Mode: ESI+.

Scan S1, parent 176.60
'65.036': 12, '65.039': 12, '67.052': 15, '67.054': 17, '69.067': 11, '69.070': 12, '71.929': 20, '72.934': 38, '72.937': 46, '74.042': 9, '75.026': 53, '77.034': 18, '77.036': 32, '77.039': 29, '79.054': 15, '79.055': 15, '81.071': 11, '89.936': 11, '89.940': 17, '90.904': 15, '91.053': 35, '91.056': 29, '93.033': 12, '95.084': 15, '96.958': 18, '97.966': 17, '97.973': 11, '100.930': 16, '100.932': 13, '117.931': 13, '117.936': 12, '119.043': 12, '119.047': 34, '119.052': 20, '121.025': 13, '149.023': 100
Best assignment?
No confident match or formula. RT 201 s.

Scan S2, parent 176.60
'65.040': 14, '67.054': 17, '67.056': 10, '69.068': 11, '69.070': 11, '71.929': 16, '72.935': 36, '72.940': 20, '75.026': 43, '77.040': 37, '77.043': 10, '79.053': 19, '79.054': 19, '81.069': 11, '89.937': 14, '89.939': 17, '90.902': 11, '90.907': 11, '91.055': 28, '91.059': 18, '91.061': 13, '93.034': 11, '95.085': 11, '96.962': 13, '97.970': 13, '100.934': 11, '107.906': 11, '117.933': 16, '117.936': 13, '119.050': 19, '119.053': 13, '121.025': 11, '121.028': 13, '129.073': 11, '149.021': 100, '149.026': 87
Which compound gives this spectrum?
No annotation. RT 207 s.

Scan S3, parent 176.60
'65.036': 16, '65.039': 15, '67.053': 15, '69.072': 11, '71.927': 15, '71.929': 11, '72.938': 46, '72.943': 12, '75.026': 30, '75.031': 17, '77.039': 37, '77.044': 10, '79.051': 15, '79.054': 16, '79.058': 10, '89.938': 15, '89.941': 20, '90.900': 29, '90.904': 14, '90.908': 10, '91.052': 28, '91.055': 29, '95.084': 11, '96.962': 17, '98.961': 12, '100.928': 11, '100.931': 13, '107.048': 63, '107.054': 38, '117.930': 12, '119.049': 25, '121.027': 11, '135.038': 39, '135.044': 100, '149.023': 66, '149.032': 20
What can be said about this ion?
No annotation. RT 212 s.

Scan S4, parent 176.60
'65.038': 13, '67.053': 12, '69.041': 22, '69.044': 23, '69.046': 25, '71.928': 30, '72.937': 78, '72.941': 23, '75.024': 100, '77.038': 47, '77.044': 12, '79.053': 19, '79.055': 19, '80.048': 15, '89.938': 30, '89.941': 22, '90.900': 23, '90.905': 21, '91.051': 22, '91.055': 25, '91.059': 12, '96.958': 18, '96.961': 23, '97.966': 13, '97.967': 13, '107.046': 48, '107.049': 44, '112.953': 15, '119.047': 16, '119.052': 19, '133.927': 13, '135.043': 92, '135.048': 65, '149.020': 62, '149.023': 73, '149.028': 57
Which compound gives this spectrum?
No confident match or formula. RT 214 s.

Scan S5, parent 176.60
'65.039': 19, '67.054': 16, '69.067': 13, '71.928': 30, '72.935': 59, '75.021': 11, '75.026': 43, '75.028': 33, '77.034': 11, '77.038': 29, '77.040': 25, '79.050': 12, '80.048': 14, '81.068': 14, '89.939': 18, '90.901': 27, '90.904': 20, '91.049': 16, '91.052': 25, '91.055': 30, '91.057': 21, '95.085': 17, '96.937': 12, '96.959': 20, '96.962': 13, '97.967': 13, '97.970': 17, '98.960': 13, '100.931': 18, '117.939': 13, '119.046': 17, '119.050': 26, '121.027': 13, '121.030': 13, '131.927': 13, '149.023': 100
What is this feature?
No annotation. RT 204 s.

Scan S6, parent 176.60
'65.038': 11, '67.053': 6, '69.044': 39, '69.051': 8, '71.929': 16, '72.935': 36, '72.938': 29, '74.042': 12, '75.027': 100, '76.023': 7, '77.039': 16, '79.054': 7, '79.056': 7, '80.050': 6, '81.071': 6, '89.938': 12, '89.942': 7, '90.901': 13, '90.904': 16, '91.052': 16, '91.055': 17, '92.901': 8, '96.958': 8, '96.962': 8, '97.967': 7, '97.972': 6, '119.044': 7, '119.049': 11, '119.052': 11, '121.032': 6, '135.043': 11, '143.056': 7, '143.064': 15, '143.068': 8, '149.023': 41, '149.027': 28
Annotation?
Unassigned. RT 216 s.

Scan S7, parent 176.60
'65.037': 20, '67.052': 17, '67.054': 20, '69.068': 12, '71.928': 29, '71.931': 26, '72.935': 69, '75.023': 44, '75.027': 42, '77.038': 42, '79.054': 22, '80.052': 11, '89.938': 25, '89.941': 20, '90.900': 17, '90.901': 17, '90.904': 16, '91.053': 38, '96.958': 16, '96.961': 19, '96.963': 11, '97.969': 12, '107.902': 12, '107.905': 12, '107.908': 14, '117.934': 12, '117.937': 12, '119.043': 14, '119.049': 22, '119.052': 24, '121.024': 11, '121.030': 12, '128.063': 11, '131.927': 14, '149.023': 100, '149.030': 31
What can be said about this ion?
Unassigned. RT 210 s.

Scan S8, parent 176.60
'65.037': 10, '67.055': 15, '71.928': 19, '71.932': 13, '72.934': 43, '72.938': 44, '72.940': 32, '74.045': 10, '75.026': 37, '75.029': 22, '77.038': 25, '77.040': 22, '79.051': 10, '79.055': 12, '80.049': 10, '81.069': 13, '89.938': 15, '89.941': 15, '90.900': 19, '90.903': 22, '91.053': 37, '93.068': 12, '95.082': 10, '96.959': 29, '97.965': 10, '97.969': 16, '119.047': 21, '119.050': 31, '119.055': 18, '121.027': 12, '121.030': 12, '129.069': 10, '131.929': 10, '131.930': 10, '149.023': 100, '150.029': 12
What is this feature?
Unassigned. RT 209 s.

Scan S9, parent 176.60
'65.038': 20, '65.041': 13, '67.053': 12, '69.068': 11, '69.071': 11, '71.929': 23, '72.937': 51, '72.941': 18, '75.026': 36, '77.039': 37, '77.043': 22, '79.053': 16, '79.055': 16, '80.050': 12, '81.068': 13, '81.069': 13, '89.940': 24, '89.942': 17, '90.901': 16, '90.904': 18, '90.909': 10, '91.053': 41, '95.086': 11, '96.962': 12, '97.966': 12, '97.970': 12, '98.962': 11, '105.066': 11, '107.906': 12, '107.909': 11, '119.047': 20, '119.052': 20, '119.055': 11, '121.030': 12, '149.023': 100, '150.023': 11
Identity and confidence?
Not annotated. RT 205 s.

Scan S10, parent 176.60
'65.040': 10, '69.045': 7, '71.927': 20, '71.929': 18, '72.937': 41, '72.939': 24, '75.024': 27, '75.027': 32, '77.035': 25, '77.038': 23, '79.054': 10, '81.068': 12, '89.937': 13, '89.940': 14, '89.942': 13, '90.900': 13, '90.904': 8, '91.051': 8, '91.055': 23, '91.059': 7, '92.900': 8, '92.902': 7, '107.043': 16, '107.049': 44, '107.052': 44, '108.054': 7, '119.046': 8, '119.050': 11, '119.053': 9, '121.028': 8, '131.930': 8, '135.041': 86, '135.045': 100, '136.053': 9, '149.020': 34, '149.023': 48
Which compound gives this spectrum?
Unassigned. RT 213 s.

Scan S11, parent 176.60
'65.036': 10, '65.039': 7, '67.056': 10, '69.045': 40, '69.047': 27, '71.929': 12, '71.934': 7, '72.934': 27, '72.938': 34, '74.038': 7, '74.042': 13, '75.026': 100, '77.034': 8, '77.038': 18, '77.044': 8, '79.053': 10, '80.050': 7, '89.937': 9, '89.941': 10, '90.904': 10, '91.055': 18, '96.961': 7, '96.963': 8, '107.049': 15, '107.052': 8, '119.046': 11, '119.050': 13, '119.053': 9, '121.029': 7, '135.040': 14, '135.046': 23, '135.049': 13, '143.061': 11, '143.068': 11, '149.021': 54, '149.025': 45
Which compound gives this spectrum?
Unknown. RT 215 s.

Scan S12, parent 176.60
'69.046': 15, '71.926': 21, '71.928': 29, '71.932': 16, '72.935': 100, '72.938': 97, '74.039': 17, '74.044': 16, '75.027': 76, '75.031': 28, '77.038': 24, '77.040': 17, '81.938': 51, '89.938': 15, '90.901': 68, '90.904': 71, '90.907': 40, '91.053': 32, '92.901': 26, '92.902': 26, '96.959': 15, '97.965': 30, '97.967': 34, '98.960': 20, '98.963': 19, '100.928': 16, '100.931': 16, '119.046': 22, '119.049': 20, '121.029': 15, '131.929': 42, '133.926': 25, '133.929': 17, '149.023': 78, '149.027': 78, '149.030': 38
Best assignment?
No annotation. RT 218 s.

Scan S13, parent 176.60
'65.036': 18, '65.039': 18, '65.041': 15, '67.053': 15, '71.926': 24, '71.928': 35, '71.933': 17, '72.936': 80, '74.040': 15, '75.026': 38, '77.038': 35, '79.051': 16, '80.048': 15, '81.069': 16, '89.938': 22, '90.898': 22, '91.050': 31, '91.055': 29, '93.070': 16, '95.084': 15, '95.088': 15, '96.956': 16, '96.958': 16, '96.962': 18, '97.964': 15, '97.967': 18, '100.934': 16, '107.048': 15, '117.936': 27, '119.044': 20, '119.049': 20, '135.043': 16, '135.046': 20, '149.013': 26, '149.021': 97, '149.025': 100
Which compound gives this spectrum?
Not annotated. RT 211 s.

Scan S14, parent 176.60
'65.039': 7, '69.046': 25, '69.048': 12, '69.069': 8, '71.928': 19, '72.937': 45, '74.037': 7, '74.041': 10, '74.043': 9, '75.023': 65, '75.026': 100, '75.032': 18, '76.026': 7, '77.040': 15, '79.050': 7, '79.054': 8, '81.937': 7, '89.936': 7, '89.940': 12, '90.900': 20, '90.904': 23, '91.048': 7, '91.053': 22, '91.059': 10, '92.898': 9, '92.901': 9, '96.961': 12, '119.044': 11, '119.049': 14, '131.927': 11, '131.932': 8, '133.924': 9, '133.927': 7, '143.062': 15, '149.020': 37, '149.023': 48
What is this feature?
Unassigned. RT 217 s.

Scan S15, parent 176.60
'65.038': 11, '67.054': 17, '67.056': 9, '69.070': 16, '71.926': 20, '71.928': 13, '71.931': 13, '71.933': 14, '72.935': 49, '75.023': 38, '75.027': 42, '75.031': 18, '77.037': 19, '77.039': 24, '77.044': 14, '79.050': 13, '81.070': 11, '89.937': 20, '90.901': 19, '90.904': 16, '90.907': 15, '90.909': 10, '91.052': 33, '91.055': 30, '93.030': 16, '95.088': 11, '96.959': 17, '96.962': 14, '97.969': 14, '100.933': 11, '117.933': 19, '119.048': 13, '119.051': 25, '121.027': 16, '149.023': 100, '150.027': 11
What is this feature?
Unassigned. RT 200 s.

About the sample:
Source given for the study: Water
Study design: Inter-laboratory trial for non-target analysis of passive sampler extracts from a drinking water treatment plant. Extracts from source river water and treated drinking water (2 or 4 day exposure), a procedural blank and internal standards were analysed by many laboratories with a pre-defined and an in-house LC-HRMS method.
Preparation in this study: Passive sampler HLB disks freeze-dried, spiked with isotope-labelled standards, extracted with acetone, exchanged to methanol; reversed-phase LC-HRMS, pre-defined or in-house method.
Material: drinking water passive sampler extract
Method: in-house method, reversed-phase LC-HRMS
